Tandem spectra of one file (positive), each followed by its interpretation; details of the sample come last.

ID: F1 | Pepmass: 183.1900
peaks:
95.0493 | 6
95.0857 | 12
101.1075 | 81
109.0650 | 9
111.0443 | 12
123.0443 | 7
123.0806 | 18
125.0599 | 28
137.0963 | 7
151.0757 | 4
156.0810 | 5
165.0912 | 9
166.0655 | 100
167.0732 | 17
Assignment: Not annotated. Retention time: 270 s.

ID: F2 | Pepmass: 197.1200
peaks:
81.0701 | 7 (C6H9+)
91.0544 | 9 (C7H7+)
93.0700 | 17 (C7H9+)
95.0493 | 11 (C6H7O+)
95.0857 | 7 (C7H11+)
105.0701 | 13 (C8H9+ (C3H8O3 lost))
107.0857 | 34 (C8H11+ (C3H6O3 lost))
109.0649 | 11 (C7H9O+ (C4H8O2 lost))
109.1015 | 10 (C8H13+ (C3H4O3 lost))
117.0548 | 9 (C5H9O3+ (C6H8 lost))
119.0858 | 12 (C9H11+ (C2H6O3 lost))
121.0648 | 7 (C8H9O+ (C3H8O2 lost))
123.0444 | 9 (C7H7O2+ (C4H10O lost))
123.0806 | 9 (C8H11O+ (C3H6O2 lost))
133.1014 | 39 (C10H13+ (CH2O2 + H2O lost))
135.1170 | 45 (C10H15+ (CH2O3 lost))
137.0600 | 27 (C8H9O2+ (C3H8O lost))
137.0963 | 15 (C9H13O+ (C2H4O2 lost))
140.0345 | 43
141.0380 | 82
151.0755 | 7 (C9H11O2+ (C2H6O lost))
151.1120 | 9 (C10H15O+ (CH2O2 lost))
161.0964 | 29 (C11H13O+ (2 H2O lost))
165.0549 | 9
179.1069 | 100 (C11H15O2+ (H2O lost))
182.0451 | 8
183.0487 | 66
197.1175 | 75 (C11H17O3+ (precursor))
Assignment: C11H17O3+; most likely C11H16O3 as [M+H]+. No structure assigned. Confidence 0.83. Retention time: 275 s.
Chance of each structure for C11H16O3 [M+H]+: Loliolide, CC1(C)CC(O)CC2(C)OC(=O)C=C12 (19%) | none of these (81%)

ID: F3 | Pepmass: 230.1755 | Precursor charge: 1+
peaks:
112.1122 | 29 (C7H14N+)
130.1229 | 33 (C7H16NO+ (*N1CCCCC1CCO))
174.1128 | 100 (C8H16NO3+ (*OC(=O)N1CCCCC1CCO))
230.1755 | 35 (C12H24NO3+ (precursor))
Assignment: [M+H]+ of C12H23NO3, probably Icaridin, CCC(C)OC(=O)N1CCCCC1CCO. Likely class: Piperidines. Confidence 0.81. Retention time: 285 s.
Chance of each structure for C12H23NO3 [M+H]+: Icaridin, CCC(C)OC(=O)N1CCCCC1CCO (81%) | none of these (19%)

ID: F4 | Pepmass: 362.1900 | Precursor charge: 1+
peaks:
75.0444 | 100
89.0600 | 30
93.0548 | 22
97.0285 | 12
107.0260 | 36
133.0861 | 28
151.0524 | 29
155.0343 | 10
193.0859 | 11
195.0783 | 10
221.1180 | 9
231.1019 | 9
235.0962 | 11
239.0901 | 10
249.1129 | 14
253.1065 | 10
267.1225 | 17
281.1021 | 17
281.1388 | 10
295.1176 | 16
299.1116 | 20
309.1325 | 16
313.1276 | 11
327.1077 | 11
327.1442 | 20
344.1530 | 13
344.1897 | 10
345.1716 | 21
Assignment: Low-mass fragments fit 155.0343 C7H7O4+, 133.0861 C6H13O3+, 97.0285 C5H5O2+, 93.0548 C3H9O3+, 89.0600 C4H9O2+, 75.0444 C3H7O2+. Commonly read as 133.0861 (polyethylene glycol unit), 89.0600 (polyethylene glycol unit), though other structures fit. Retention time: 289 s.

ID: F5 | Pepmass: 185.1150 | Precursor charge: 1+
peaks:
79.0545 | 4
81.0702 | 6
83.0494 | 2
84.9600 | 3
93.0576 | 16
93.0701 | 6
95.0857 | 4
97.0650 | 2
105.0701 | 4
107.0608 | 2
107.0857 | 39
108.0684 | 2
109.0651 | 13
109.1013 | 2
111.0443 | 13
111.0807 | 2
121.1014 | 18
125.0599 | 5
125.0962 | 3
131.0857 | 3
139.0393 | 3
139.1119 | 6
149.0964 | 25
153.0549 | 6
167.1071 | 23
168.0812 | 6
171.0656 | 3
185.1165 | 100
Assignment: The ion is C8H18NaO3+. Another ion of the same compound would help confirm this. Retention time: 274 s.

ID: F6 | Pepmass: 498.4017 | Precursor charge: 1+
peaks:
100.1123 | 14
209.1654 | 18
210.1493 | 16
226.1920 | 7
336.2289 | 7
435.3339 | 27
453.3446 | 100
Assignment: Neutral losses: C2H7N to 453.3446. Low-mass fragments fit 100.1123 C6H14N+. Retention time: 280 s.

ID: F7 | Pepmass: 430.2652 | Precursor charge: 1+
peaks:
87.0443 | 49 (C4H7O2+)
89.0599 | 30 (C4H9O2+)
99.0442 | 100 (C5H7O2+)
117.0548 | 13 (C5H9O3+)
131.0705 | 28 (C6H11O3+)
133.0861 | 20 (C6H13O3+)
161.0812 | 6 (C7H13O4+)
175.0968 | 7 (C8H15O4+)
177.1125 | 5 (C8H17O4+)
413.2383 | 6 (C18H37O10+ (NH3 lost))
Assignment: [M+NH4]+ of C18H36O10; a weak lead is COC(=O)CCOCCOCCOCCOCCOCCOCCOCCO or something close to it. Confidence 0.51. Retention time: 280 s.
Chance of each structure for C18H36O10 [M+NH4]+: COC(=O)CCOCCOCCOCCOCCOCCOCCOCCO (27%) | none of these (73%)

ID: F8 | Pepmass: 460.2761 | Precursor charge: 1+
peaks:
87.0443 | 4 (C4H7O2+)
89.0599 | 38 (C4H9O2+ (*CCOCCO))
117.0548 | 100 (C5H9O3+)
133.0862 | 29 (C6H13O3+ (*CCOCCOCCO))
161.0812 | 12 (C7H13O4+)
177.1125 | 8 (C8H17O4+ (*CCOCCOCCOCCO))
443.2429 | 6
Assignment: [M+NH4]+ of C19H38O11, probably COC(=O)COCCOCCOCCOCCOCCOCCOCCOCCO. Likely class: Carboxylic acids and derivatives. Confidence 0.74. Retention time: 275 s.
Chance of each structure for C19H38O11 [M+NH4]+: COC(=O)COCCOCCOCCOCCOCCOCCOCCOCCO (74%) | O=C(O)CCOCCOCCOCCOCCOCCOCCOCCOCCO (5%) | none of these (21%)

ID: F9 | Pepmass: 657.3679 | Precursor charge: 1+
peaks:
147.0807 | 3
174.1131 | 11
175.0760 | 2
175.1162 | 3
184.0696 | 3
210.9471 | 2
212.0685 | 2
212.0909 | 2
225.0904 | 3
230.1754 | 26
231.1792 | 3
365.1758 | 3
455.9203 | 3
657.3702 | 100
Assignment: Ion formula probably C28H58NaO15+. Another ion of the same compound would help confirm this. Retention time: 285 s.

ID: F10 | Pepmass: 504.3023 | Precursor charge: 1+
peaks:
87.0443 | 4 (C4H7O2+)
89.0599 | 35 (C4H9O2+ (*CCOCCO))
117.0548 | 100 (C5H9O3+)
133.0861 | 27 (C6H13O3+ (*CCOCCOCCO))
161.0811 | 12 (C7H13O4+)
177.1124 | 8 (C8H17O4+ (*CCOCCOCCOCCO))
487.2744 | 5 (C21H43O12+ (NH3 lost))
Assignment: [M+NH4]+ of C21H42O12, probably COC(=O)COCCOCCOCCOCCOCCOCCOCCOCCOCCO. Likely class: Carboxylic acids and derivatives. Confidence 0.78. Retention time: 287 s.
Chance of each structure for C21H42O12 [M+NH4]+: COC(=O)COCCOCCOCCOCCOCCOCCOCCOCCOCCO (78%) | none of these (22%)

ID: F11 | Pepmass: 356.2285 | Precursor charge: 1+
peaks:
89.0598 | 4 (C4H9O2+)
101.0599 | 10 (C5H9O2+)
117.0549 | 9 (C5H9O3+)
127.0756 | 100 (C7H11O2+)
145.0863 | 8 (C7H13O3+)
250.1299 | 7
270.2065 | 5
275.1284 | 8
290.1024 | 7
293.1388 | 6
303.1231 | 7
321.1343 | 13
324.1104 | 4
324.1729 | 4
338.1229 | 4
339.1509 | 18
356.2232 | 10
Assignment: C15H34NO8+; most likely C15H30O8 as [M+NH4]+. No structure assigned. This scan alone may not settle the call. Confidence 0.84. Retention time: 279 s.

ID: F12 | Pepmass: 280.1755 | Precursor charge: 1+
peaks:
79.0546 | 4 (C6H7+)
83.0494 | 5 (C5H7O+)
85.0651 | 14 (C5H9O+)
93.0700 | 4 (C7H9+)
95.0857 | 4 (C7H11+)
101.0599 | 17 (C5H9O2+)
107.0857 | 7 (C8H11+)
111.0443 | 29 (C6H7O2+)
120.0809 | 5
129.0549 | 18 (C6H9O3+)
135.0807 | 11 (C9H11O+)
147.0652 | 5 (C6H11O4+)
169.0865 | 10 (C9H13O3+)
181.1054 | 5
187.0968 | 39 (C9H15O4+ (C3H11NO2 lost))
202.0855 | 7
220.0965 | 8
230.0809 | 5
234.1130 | 8
245.1387 | 100 (C12H21O5+ (H2O + NH3 lost))
248.0921 | 11
248.1279 | 6
262.1078 | 53
262.1444 | 7
271.1857 | 20
Assignment: C12H26NO6+; most likely C12H22O6 as [M+NH4]+. No structure assigned. Likely class: Fatty Acyls. This scan alone may not settle the call. Confidence 0.89. Retention time: 279 s.
Chance of each structure for C12H22O6 [M+NH4]+: bis(2-hydroxypropyl) hexanedioate, CC(O)COC(=O)CCCCC(=O)OCC(C)O (32%) | bis(1-hydroxypropan-2-yl) hexanedioate, CC(CO)OC(=O)CCCCC(=O)OC(C)CO (5%) | bis(3-hydroxypropyl) hexanedioate, O=C(CCCCC(=O)OCCCO)OCCCO (4%) | none of these (59%)

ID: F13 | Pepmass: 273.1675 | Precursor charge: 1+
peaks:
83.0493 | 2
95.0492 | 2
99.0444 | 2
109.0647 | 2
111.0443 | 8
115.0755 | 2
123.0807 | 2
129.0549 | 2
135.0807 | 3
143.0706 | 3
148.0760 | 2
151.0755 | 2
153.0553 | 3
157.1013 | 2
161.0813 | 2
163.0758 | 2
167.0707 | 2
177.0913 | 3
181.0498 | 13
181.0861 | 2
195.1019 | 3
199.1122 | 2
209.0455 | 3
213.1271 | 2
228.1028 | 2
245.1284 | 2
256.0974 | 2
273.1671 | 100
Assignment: The ion is C12H26NaO5+. Another ion of the same compound would help confirm this. Retention time: 281 s.

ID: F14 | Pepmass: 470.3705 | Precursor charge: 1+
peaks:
100.1122 | 14 (C6H14N+)
209.1653 | 18 (C12H21N2O+)
210.1492 | 15 (C12H20NO2+)
226.1918 | 7 (C12H24N3O+)
336.2284 | 8
435.3337 | 27 (C24H43N4O3+ (H2O + NH3 lost))
453.3444 | 100 (C24H45N4O4+ (NH3 lost))
Assignment: [M+NH4]+ of C24H44N4O4; best candidate, uncertain: O=C1CCCCC(=O)NCCCCCCNC(=O)CCCCC(=O)NCCCCCCN1. Likely class: Lactams. Confidence 0.68. Retention time: 280 s.
Chance of each structure for C24H44N4O4 [M+NH4]+: O=C1CCCCC(=O)NCCCCCCNC(=O)CCCCC(=O)NCCCCCCN1 (68%) | none of these (32%)

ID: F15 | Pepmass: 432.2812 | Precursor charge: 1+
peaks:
87.0443 | 100 (C4H7O2+)
89.0599 | 15 (C4H9O2+)
95.0493 | 6 (C6H7O+)
113.0599 | 13 (C6H9O2+)
131.0706 | 15 (C6H11O3+)
133.0861 | 12 (C6H13O3+)
157.0871 | 4
175.0980 | 12
301.1104 | 4
319.1216 | 5
333.1377 | 5
337.1329 | 5
347.1171 | 4
351.1487 | 6
351.2039 | 5
365.1279 | 5
379.1438 | 6
397.1531 | 8
Assignment: [M+NH4]+ of C18H38O10; probably Nonaethylene glycol, OCCOCCOCCOCCOCCOCCOCCOCCOCCO or a near isomer. This scan alone may not settle the call. Confidence 0.80. Retention time: 273 s.
Chance of each structure for C18H38O10 [M+NH4]+: Nonaethylene glycol, OCCOCCOCCOCCOCCOCCOCCOCCOCCO (27%) | none of these (73%)

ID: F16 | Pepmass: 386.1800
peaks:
89.0599 | 25 (C4H9O2+)
100.1122 | 12
133.0862 | 15 (C6H13O3+)
182.1544 | 18 (C11H20NO+)
210.1492 | 74 (C12H20NO2+)
233.1323 | 14
242.1752 | 12 (C13H24NO3+)
245.1177 | 16 (C15H17O3+)
250.1553 | 100
259.1324 | 13 (C16H19O3+)
273.1124 | 16 (C16H17O4+)
287.1282 | 19 (C17H19O4+ (CH9NO4 lost))
291.1228 | 20 (C16H19O5+ (C2H9NO3 lost))
305.1021 | 13 (C16H17O6+ (C2H11NO2 lost))
305.1382 | 26 (C17H21O5+ (CH7NO3 lost))
309.1335 | 13 (C16H21O6+ (C2H7NO2 lost))
315.1230 | 11 (C18H19O5+ (H9NO3 lost))
319.1177 | 14 (C17H19O6+ (CH9NO2 lost))
323.1129 | 15 (C16H19O7+ (C2H9NO lost))
323.1493 | 21 (C17H23O6+ (CH5NO2 lost))
333.1337 | 39 (C18H21O6+ (2 H2O + NH3 lost))
337.1288 | 14 (C17H21O7+ (CH7NO lost))
337.2115 | 21
351.1072 | 21
351.1446 | 53 (C18H23O7+ (H2O + NH3 lost))
369.1172 | 13
369.1555 | 31 (C18H25O8+ (NH3 lost))
369.2368 | 16
Assignment: The ion is C18H28NO8+. Confidence 1.00. Retention time: 286 s.

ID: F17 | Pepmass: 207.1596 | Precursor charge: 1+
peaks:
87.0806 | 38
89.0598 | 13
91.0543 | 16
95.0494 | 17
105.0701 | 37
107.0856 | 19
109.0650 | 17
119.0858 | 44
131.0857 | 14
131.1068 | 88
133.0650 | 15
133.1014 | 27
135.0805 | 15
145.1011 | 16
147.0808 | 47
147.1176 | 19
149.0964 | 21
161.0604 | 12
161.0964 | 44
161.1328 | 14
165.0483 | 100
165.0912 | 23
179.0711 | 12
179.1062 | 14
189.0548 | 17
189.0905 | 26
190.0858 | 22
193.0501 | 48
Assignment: The ion is C10H23O4+. This scan alone may not settle the call. Some main peaks are unassigned, so the spectrum may be mixed. Retention time: 283 s.

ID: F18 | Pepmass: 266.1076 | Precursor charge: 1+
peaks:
166.0866 | 4
182.0499 | 100 (C6H8N5S+ (*Nc1nc(SC)nc2nc[nH]c12))
231.0702 | 7 (C11H11N4S+ (H2O + NH3 lost))
248.0966 | 16 (C11H14N5S+ (H2O lost))
266.1070 | 62 (C11H16N5OS+ (precursor))
Assignment: [M+H]+ of C11H15N5OS, probably CSc1nc(NCC=C(C)CO)c2[nH]cnc2n1. Likely class: Imidazopyrimidines. Confidence 0.80. Retention time: 282 s.
Chance of each structure for C11H15N5OS [M+H]+: CSc1nc(NCC=C(C)CO)c2[nH]cnc2n1 (80%) | none of these (20%)

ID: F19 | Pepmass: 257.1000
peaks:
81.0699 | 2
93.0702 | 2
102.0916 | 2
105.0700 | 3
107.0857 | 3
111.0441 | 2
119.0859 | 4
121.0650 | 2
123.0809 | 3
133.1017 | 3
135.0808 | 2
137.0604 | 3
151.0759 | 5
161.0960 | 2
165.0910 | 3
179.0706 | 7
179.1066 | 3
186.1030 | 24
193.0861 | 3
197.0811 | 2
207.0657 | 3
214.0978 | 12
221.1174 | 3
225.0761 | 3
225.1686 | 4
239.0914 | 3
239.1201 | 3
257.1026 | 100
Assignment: Low-mass fragments fit 133.1017 C10H13+, 121.0650 C8H9O+, 119.0859 C9H11+, 107.0857 C8H11+, 105.0700 C8H9+, 102.0916 C5H12NO+, 93.0702 C7H9+, 81.0699 C6H9+. Retention time: 271 s.

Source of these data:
Source given for the study: environmental samples
MS platform: Q Exactive
Preparation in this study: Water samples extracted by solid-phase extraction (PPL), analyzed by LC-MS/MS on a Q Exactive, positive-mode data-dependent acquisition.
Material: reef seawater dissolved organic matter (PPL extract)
Extract: solid-phase extraction (PPL)
Setting: coral reef, Moorea
Title: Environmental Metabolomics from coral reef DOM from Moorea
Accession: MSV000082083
